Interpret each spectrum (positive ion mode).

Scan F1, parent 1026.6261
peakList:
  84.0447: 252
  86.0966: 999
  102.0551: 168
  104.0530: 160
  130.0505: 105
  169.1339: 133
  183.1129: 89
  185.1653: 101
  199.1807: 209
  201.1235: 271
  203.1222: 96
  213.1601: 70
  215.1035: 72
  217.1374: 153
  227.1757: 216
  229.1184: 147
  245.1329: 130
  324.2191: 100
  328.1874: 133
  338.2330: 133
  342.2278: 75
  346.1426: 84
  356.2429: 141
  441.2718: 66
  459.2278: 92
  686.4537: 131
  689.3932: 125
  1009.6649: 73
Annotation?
Small ions: 169.1339 C9H17N2O+, 130.0505 C5H8NO3+, 102.0551 C4H8NO2+, 86.0966 C5H12N+, 84.0447 C4H6NO+. No formula scored well. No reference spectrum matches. Eluted at 336 s.

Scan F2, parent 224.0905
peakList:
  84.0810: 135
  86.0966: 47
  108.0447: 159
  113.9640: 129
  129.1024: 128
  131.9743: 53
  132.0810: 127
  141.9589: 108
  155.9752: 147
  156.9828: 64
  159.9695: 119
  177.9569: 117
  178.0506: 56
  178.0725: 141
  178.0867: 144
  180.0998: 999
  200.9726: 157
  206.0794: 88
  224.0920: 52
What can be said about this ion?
Mass differences fit CO2 to 180.0998. Small ions: 132.0810 C9H10N+, 108.0447 C6H6NO+, 84.0810 C5H10N+. No formula scored well. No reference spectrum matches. Eluted at 41 s.

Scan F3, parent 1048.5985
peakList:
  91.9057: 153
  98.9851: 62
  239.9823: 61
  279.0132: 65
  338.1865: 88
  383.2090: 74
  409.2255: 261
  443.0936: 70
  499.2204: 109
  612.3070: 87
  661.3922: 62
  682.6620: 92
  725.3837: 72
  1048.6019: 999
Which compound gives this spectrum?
C50H87N7NaO13S+; most likely C50H87N7O13S as [M+Na]+. No structure assigned. This ion alone may not settle the call. Eluted at 332 s.

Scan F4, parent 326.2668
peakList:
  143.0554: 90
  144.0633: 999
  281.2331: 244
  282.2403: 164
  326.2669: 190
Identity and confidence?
Ion formula probably C17H37NNaO3+. This ion alone may not settle the call. Eluted at 288 s.
Peak formulas, by exact mass: 326.2669 C17H37NNaO3+ precursor; 282.2403 C15H33NNaO2+ (C2H4O lost); 144.0633 C4H11NNaO3+

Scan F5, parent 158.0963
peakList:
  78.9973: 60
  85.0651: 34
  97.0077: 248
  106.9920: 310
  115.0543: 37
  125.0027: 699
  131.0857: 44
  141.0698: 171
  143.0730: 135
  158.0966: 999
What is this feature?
The ion is C11H12N+. Possibly formed in the source. Eluted at 185 s.

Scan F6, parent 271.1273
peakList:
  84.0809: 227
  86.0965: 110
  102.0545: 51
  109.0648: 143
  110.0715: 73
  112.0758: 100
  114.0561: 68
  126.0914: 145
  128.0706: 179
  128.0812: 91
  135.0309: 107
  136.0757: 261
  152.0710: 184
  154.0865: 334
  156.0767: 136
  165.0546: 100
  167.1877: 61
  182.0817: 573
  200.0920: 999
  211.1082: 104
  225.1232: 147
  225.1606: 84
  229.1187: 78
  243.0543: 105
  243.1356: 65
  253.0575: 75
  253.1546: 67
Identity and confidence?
Small ions: 154.0865 C8H12NO2+, 152.0710 C8H10NO2+, 136.0757 C8H10NO+, 128.0812 C5H10N3O+, 126.0914 C7H12NO+, 112.0758 C6H10NO+, 110.0715 C5H8N3+, 109.0648 C7H9O+, 102.0545 C4H8NO2+, 86.0965 C5H12N+, 84.0809 C5H10N+. No formula scored well. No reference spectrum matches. Eluted at 36 s.

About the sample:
Organism: Bacillus subtilis
Instrument: Q Exactive
Study: Bacillus-Fungus interaction IV
